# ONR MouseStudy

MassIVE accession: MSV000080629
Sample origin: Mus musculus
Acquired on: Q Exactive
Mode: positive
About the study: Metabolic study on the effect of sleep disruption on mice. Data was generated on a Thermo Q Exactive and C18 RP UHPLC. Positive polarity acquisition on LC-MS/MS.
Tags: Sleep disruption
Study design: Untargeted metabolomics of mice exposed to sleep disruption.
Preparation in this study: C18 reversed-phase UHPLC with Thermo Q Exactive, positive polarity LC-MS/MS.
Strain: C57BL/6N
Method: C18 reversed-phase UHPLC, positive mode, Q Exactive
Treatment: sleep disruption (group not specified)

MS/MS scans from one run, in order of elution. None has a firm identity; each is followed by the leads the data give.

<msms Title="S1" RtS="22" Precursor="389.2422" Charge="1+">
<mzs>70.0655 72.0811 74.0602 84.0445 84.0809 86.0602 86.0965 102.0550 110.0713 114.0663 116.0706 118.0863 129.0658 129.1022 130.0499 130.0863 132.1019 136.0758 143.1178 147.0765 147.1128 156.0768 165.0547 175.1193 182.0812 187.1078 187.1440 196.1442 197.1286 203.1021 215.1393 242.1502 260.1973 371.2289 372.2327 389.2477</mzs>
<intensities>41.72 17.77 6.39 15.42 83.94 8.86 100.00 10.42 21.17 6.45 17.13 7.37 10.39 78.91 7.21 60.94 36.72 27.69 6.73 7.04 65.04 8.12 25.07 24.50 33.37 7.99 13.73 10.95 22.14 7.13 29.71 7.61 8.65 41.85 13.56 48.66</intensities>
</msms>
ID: Candidate ion formulas, none certain: C22H33N2O4+ 0.57. If right, neutral C22H32N2O4, [M+H]+. If C22H33N2O4+: fragments: 215.1393 C10H19N2O3+, 203.1021 C8H15N2O4+, 197.1286 C10H17N2O2+, 187.1440 C9H19N2O2+, 187.1078 C8H15N2O3+, 182.0812 C9H12NO3+, 165.0547 C9H9O3+, 147.1128 C6H15N2O2+, 147.0765 C5H11N2O3+, 143.1178 C7H15N2O+, 136.0758 C8H10NO+, 132.1019 C6H14NO2+, 130.0863 C6H12NO2+, 130.0499 C5H8NO3+, 129.1022 C6H13N2O+, 129.0658 C5H9N2O2+, 118.0863 C5H12NO2+, 116.0706 C5H10NO2+, 102.0550 C4H8NO2+, 86.0965 C5H12N+, 86.0602 C4H8NO+, 84.0809 C5H10N+, 84.0445 C4H6NO+, 74.0602 C3H8NO+, 72.0811 C4H10N+, 70.0655 C4H8N+.

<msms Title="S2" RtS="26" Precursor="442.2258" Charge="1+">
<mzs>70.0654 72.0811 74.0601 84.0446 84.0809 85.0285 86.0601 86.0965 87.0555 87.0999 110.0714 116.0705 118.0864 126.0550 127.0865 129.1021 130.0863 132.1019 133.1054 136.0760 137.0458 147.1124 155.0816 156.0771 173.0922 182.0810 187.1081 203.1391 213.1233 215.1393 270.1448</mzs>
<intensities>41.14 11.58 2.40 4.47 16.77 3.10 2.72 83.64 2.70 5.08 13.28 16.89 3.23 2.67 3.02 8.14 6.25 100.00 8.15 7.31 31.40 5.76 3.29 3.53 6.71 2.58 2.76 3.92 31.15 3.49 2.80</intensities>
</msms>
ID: Small ions: 147.1124 C6H15N2O2+, 136.0760 C8H10NO+, 116.0705 C5H10NO2+, 86.0965 C5H12N+, 84.0809 C5H10N+, 72.0811 C4H10N+, 70.0654 C4H8N+.

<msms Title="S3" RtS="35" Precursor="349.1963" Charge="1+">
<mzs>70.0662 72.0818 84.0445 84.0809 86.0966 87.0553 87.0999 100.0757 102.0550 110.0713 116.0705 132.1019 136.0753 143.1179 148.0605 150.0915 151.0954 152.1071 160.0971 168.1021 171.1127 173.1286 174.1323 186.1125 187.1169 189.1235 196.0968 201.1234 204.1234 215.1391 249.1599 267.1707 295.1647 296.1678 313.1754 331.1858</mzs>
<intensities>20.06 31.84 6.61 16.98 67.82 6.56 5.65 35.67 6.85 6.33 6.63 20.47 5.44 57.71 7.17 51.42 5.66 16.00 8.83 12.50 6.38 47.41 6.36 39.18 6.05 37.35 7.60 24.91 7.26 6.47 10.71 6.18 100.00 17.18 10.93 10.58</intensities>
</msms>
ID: Likely formula C15H28N2O7 ([M+H]+, ion C15H29N2O7+). Estimated probability 0.90.
Peak assignments: 70.0662 C4H8N+; 72.0818 C4H10N+; 84.0445 C4H6NO+; 84.0809 C5H10N+; 86.0966 C5H12N+; 87.0553 C3H7N2O+; 100.0757 C5H10NO+; 102.0550 C4H8NO2+; 116.0705 C5H10NO2+; 132.1019 C6H14NO2+; 136.0753 C8H10NO+; 143.1179 C7H15N2O+; 148.0605 C5H10NO4+; 150.0915 C9H12NO+; 152.1071 C9H14NO+; 160.0971 C7H14NO3+; 168.1021 C9H14NO2+; 171.1127 C8H15N2O2+; 173.1286 C8H17N2O2+; 186.1125 C9H16NO3+; 189.1235 C8H17N2O3+; 201.1234 C9H17N2O3+; 204.1234 C9H18NO4+; 215.1391 C10H19N2O3+; 249.1599 C14H21N2O2+; 267.1707 C14H23N2O3+ (CH6O4 lost); 295.1647 C15H23N2O4+ (3 H2O lost); 313.1754 C15H25N2O5+ (2 H2O lost); 331.1858 C15H27N2O6+ (H2O lost)

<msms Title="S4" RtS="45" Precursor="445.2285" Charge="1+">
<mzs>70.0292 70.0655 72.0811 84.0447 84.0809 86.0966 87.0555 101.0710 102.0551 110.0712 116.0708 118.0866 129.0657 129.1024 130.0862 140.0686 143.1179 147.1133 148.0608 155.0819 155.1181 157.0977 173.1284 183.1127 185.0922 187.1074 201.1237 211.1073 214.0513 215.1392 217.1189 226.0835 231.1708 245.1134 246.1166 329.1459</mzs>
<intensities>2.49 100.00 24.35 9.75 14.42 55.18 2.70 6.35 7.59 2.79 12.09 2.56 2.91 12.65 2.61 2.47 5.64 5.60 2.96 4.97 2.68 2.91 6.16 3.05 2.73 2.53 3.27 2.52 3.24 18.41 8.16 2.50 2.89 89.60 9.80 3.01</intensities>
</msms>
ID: Small ions: 116.0708 C5H10NO2+, 102.0551 C4H8NO2+, 101.0710 C4H9N2O+, 86.0966 C5H12N+, 84.0809 C5H10N+, 84.0447 C4H6NO+, 72.0811 C4H10N+, 70.0655 C4H8N+.

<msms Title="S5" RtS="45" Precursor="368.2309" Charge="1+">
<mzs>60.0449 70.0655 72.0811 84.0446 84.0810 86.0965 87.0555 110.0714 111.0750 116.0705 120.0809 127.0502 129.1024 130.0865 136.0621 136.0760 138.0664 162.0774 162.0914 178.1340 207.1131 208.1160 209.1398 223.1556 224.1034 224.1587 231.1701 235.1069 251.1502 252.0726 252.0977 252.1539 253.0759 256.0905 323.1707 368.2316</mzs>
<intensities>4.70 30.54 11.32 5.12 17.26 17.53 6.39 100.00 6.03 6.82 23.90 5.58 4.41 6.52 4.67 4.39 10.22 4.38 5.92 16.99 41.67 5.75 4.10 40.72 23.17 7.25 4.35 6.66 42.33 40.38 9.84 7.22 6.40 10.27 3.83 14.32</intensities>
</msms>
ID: [M+H]+ of C17H29N5O4; a weak lead is CC(C)CC(N)C(=O)NC(Cc1cnc[nH]1)C(=O)NC(C(=O)O)C(C)C or something close to it. Estimated probability 0.51.
Peak assignments: 60.0449 C2H6NO+; 70.0655 C4H8N+; 72.0811 C4H10N+; 84.0446 C4H6NO+; 84.0810 C5H10N+; 86.0965 C5H12N+; 87.0555 C3H7N2O+; 110.0714 C5H8N3+; 116.0705 C5H10NO2+; 120.0809 C8H10N+; 127.0502 C5H7N2O2+; 129.1024 C6H13N2O+; 130.0865 C6H12NO2+; 136.0621 C5H6N5+; 136.0760 C8H10NO+; 138.0664 C6H8N3O+; 162.0774 C7H8N5+; 162.0914 C10H12NO+; 178.1340 C10H16N3+; 207.1131 C11H15N2O2+; 209.1398 C10H17N4O+; 223.1556 C11H19N4O+; 224.1034 C10H14N3O3+; 231.1701 C11H23N2O3+; 235.1069 C12H15N2O3+; 251.1502 C12H19N4O2+; 252.0977 C11H14N3O4+; 368.2316 C17H30N5O4+ precursor

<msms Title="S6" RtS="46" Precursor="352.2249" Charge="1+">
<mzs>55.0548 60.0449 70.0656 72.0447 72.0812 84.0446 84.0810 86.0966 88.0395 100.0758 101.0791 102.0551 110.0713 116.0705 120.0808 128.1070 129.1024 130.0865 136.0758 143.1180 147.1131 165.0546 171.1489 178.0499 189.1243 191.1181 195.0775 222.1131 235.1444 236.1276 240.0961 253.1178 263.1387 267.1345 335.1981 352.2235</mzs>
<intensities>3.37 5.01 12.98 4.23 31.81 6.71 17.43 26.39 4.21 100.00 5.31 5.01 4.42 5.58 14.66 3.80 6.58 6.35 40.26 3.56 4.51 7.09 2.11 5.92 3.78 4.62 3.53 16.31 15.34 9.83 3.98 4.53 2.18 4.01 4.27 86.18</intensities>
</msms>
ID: Likely formula C18H29N3O4 ([M+H]+, ion C18H30N3O4+). A better scan would help confirm this. Estimated probability 0.72.
Chance of each structure for C18H29N3O4 [M+H]+: CC(=O)NCCCCNCCCNC(=O)CCc1ccc(O)c(O)c1 (in silico), p=0.11; CC(=O)NCCCNCCCCNC(=O)CCc1ccc(O)c(O)c1 (in silico), p=0.04; not listed, p=0.85
Peak assignments: 60.0449 C2H6NO+; 70.0656 C4H8N+; 72.0447 C3H6NO+; 72.0812 C4H10N+; 84.0446 C4H6NO+; 84.0810 C5H10N+; 86.0966 C5H12N+; 88.0395 C3H6NO2+; 100.0758 C5H10NO+; 102.0551 C4H8NO2+; 110.0713 C5H8N3+; 116.0705 C5H10NO2+; 120.0808 C8H10N+; 129.1024 C6H13N2O+; 130.0865 C6H12NO2+; 136.0758 C8H10NO+; 147.1131 C6H15N2O2+; 165.0546 C9H9O3+; 178.0499 C9H8NO3+; 191.1181 C11H15N2O+; 222.1131 C12H16NO3+; 235.1444 C13H19N2O2+; 236.1276 C13H18NO3+; 253.1178 C12H17N2O4+ (C6H13N lost); 267.1345 C13H19N2O4+ (C5H11N lost); 335.1981 C18H27N2O4+ (NH3 lost); 352.2235 C18H30N3O4+ precursor

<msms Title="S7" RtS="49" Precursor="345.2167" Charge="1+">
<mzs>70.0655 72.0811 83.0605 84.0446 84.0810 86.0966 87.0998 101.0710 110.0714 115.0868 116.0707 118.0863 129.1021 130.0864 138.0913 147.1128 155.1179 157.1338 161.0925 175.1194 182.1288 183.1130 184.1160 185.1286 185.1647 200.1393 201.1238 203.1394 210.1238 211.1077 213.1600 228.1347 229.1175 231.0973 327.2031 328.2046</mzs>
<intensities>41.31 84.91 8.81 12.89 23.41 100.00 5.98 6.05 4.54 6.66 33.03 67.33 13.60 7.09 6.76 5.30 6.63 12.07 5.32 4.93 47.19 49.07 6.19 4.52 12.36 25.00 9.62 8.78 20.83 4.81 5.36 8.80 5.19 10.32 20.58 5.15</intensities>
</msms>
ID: Candidate ion formulas, none certain: C20H29N2O3+ 0.77. If right, neutral C20H28N2O3, [M+H]+. If C20H29N2O3+: fragments: 213.1600 C11H21N2O2+, 211.1077 C10H15N2O3+, 203.1394 C9H19N2O3+, 201.1238 C9H17N2O3+, 185.1647 C10H21N2O+, 185.1286 C9H17N2O2+, 183.1130 C9H15N2O2+, 161.0925 C6H13N2O3+, 157.1338 C8H17N2O+, 155.1179 C8H15N2O+, 147.1128 C6H15N2O2+, 138.0913 C8H12NO+, 130.0864 C6H12NO2+, 129.1021 C6H13N2O+, 118.0863 C5H12NO2+, 116.0707 C5H10NO2+, 115.0868 C5H11N2O+, 101.0710 C4H9N2O+, 86.0966 C5H12N+, 84.0810 C5H10N+, 84.0446 C4H6NO+, 83.0605 C4H7N2+, 72.0811 C4H10N+, 70.0655 C4H8N+.

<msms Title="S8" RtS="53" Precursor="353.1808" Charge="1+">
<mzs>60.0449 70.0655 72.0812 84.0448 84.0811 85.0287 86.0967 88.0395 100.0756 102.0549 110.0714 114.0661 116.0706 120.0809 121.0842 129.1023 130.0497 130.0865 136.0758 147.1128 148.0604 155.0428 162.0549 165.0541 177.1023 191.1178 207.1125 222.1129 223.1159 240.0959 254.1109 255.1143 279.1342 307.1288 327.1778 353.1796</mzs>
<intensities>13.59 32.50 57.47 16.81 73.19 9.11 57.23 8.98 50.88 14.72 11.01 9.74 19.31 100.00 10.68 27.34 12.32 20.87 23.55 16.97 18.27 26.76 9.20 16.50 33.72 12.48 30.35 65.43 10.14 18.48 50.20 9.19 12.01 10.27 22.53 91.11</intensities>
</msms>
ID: Likely formula C14H26N4O5 ([M+Na]+, ion C14H26N4NaO5+). This ion alone may not settle the call. Estimated probability 0.79.
Peak assignments: 60.0449 C2H6NO+; 70.0655 C4H8N+; 72.0812 C4H10N+; 84.0448 C4H6NO+; 84.0811 C5H10N+; 85.0287 C4H5O2+; 86.0967 C5H12N+; 88.0395 C3H6NO2+; 100.0756 C5H10NO+; 102.0549 C4H8NO2+; 110.0714 C5H8N3+; 114.0661 C4H8N3O+; 116.0706 C5H10NO2+; 120.0809 C8H10N+; 129.1023 C6H13N2O+; 130.0497 C5H8NO3+; 130.0865 C6H12NO2+; 136.0758 C8H10NO+; 147.1128 C6H15N2O2+; 148.0604 C5H10NO4+; 155.0428 C4H8N2NaO3+; 162.0549 C9H8NO2+; 165.0541 C9H9O3+; 177.1023 C10H13N2O+; 191.1178 C11H15N2O+; 207.1125 C11H15N2O2+; 222.1129 C12H16NO3+; 240.0959 C8H15N3NaO4+; 254.1109 C9H17N3NaO4+ (C5H9NO lost); 279.1342 C14H19N2O4+ (H7N2NaO lost); 353.1796 C14H26N4NaO5+ precursor

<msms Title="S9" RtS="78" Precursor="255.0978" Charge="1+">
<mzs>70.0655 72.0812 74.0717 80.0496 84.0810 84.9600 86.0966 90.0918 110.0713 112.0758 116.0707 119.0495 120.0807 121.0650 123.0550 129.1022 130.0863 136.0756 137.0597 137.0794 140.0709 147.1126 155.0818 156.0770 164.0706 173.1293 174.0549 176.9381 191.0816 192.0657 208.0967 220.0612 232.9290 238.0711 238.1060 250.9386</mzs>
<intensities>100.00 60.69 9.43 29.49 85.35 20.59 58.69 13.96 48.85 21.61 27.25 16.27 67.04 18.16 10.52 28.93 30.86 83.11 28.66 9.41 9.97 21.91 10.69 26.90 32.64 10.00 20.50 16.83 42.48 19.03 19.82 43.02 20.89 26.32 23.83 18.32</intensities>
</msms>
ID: Ion formula C11H15N2O5+; adduct and structure open. Class: Carboxylic acids and derivatives. A better scan would help confirm this. Estimated probability 0.92.
Peak assignments: 70.0655 C4H8N+; 72.0812 C4H10N+; 80.0496 C5H6N+; 84.0810 C5H10N+; 86.0966 C5H12N+; 112.0758 C6H10NO+; 116.0707 C5H10NO2+; 119.0495 C8H7O+; 120.0807 C8H10N+; 121.0650 C8H9O+; 123.0550 C6H7N2O+; 130.0863 C6H12NO2+; 136.0756 C8H10NO+; 137.0597 C8H9O2+; 140.0709 C7H10NO2+; 155.0818 C7H11N2O2+; 164.0706 C9H10NO2+ (C2H5NO3 lost); 174.0549 C10H8NO2+ (CH7NO3 lost); 191.0816 C10H11N2O2+ (CH2O2 + H2O lost); 192.0657 C10H10NO3+ (CH5NO2 lost); 220.0612 C11H10NO4+ (H2O + NH3 lost); 238.0711 C11H12NO5+ (NH3 lost)

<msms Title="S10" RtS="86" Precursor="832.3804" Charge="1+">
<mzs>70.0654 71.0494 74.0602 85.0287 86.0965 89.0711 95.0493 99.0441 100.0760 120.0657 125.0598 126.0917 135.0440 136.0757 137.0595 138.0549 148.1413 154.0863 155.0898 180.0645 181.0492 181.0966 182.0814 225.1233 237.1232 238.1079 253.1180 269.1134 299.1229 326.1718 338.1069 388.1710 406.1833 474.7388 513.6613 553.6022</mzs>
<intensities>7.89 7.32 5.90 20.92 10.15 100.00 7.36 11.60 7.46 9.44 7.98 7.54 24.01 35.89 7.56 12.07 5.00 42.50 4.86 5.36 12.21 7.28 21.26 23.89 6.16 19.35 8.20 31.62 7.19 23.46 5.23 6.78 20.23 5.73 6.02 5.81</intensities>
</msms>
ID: Small ions: 126.0917 C7H12NO+, 120.0657 C4H10NO3+, 100.0760 C5H10NO+, 89.0711 C3H9N2O+, 86.0965 C5H12N+, 85.0287 C4H5O2+, 74.0602 C3H8NO+, 71.0494 C4H7O+, 70.0654 C4H8N+.

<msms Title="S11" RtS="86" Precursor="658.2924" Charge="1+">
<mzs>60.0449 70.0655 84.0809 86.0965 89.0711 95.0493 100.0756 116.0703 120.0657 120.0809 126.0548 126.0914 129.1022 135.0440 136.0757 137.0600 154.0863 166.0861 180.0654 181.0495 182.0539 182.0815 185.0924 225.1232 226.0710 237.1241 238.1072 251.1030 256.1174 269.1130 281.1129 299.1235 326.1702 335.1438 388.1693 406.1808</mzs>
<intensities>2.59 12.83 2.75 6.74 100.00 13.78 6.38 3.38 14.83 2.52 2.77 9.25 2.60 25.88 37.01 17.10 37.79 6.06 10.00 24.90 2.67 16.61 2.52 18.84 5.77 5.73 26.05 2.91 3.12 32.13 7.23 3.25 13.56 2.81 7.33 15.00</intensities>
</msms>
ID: Small ions: 120.0657 C4H10NO3+, 89.0711 C3H9N2O+, 86.0965 C5H12N+, 70.0655 C4H8N+.

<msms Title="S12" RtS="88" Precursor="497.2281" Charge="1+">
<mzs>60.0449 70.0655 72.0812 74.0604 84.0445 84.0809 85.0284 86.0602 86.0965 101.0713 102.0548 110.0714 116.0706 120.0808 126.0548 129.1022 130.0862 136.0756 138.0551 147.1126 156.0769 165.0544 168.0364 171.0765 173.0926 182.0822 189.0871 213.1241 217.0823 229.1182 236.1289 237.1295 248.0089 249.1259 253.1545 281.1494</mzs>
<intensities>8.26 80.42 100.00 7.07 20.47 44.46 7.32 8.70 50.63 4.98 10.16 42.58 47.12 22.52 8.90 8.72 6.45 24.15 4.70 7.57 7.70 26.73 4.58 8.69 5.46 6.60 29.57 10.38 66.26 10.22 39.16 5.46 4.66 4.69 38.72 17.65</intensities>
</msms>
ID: Small ions: 171.0765 C7H11N2O3+, 147.1126 C6H15N2O2+, 120.0808 C8H10N+, 116.0706 C5H10NO2+, 102.0548 C4H8NO2+, 86.0965 C5H12N+, 86.0602 C4H8NO+, 85.0284 C4H5O2+, 84.0809 C5H10N+, 84.0445 C4H6NO+, 74.0604 C3H8NO+, 72.0812 C4H10N+, 70.0655 C4H8N+, 60.0449 C2H6NO+. Candidate ion formulas, none certain: C27H33N2O7+ 0.23.

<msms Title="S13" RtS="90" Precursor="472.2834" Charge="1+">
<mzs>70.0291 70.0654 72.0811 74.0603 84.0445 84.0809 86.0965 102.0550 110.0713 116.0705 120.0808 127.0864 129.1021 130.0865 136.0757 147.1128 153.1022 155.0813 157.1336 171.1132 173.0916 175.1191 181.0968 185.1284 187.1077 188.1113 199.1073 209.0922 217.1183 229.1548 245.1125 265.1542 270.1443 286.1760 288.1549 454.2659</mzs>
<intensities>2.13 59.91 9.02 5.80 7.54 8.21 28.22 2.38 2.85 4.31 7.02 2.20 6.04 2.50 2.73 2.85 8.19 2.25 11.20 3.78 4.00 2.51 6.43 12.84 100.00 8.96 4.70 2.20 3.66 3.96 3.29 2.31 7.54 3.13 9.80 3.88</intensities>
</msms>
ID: Small ions: 120.0808 C8H10N+, 86.0965 C5H12N+, 84.0809 C5H10N+, 84.0445 C4H6NO+, 74.0603 C3H8NO+, 72.0811 C4H10N+, 70.0654 C4H8N+. Candidate ion formulas, none certain: C23H42N3O5S+ 0.13.

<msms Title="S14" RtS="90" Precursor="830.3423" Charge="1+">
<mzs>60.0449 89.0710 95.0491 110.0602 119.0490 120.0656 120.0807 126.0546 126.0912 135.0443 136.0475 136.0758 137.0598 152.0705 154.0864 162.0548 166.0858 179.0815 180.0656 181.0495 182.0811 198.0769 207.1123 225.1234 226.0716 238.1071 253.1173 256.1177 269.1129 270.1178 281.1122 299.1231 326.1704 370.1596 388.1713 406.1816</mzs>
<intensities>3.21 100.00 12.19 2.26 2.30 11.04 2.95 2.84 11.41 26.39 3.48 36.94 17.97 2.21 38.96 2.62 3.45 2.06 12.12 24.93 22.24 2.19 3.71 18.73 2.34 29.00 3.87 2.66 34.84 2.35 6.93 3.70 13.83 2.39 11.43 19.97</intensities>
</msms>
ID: Small ions: 120.0656 C4H10NO3+, 89.0710 C3H9N2O+.

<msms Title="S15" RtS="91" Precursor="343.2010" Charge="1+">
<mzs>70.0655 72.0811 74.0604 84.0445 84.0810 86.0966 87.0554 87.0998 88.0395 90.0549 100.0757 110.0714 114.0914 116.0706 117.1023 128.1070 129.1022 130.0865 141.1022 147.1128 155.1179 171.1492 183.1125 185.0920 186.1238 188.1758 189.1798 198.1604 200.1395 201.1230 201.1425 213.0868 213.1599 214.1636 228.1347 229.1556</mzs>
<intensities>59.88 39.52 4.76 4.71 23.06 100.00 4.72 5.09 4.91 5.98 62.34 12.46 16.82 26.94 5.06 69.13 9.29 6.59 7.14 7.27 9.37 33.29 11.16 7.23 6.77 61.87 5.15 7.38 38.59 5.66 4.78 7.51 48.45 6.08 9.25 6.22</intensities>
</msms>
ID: Small ions: 147.1128 C6H15N2O2+, 117.1023 C5H13N2O+, 116.0706 C5H10NO2+, 90.0549 C3H8NO2+, 86.0966 C5H12N+, 84.0810 C5H10N+, 72.0811 C4H10N+, 70.0655 C4H8N+. Candidate ion formulas, none certain: C20H27N2O3+ 0.29.

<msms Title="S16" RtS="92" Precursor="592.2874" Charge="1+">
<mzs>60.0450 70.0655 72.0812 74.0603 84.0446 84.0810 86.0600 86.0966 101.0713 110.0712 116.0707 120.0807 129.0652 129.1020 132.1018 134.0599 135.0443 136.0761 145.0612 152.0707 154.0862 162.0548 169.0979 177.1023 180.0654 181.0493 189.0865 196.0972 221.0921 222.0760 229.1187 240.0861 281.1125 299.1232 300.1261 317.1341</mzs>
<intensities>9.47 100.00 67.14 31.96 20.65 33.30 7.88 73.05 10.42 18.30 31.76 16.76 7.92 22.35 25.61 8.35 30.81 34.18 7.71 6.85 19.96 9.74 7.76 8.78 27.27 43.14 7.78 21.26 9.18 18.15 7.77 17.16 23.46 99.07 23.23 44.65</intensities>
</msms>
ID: Small ions: 136.0761 C8H10NO+, 129.0652 C5H9N2O2+, 120.0807 C8H10N+, 116.0707 C5H10NO2+, 101.0713 C4H9N2O+, 86.0966 C5H12N+, 86.0600 C4H8NO+, 84.0810 C5H10N+, 84.0446 C4H6NO+, 74.0603 C3H8NO+, 72.0812 C4H10N+, 70.0655 C4H8N+, 60.0450 C2H6NO+.
